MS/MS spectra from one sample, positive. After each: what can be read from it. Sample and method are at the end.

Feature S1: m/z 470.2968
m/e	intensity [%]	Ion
80.0551	32
89.0599	77	C4H9O2+
102.0676	16
133.0866	59	C6H13O3+
155.1014	25
166.0875	15
177.1097	21
188.1027	14
215.1270	100	C11H19O4+
232.1312	15	C14H18NO2+
303.1826	22
435.2567	22	C21H39O9+
453.2678	33	C21H41O10+
470.2972	17	C21H44NO10+ (precursor)
Interpretation: Likely formula C21H40O10 ([M+NH4]+, ion C21H44NO10+). tR 231 s.
Structure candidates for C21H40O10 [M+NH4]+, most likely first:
  O=C(O)CCCCCCCC(=O)OCCOCCOCCOCCOCCOCCO (in silico) (0.17)
  not listed (0.83)

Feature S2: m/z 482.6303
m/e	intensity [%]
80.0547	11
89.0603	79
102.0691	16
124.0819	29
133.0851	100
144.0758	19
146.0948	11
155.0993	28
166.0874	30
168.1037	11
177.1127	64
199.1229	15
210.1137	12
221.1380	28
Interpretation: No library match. Formula: undetermined. Small ions: 144.0758 C5H10N3O2+, 89.0603 C4H9O2+. Possible markers: 89.0603 (polyethylene glycol unit). tR 231 s.

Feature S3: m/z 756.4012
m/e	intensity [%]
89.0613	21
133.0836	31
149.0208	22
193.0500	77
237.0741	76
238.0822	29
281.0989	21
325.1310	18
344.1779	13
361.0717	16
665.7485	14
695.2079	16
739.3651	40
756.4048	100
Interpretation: Ion formula probably C34H62NO17+. This scan alone may not settle the call. tR 232 s.

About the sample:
Species: Homo sapiens
MS platform: maXis impact HD
Sample: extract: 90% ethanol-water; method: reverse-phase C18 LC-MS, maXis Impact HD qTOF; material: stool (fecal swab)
Dataset: American Gut Phase 1 - Metabolomics
Accession: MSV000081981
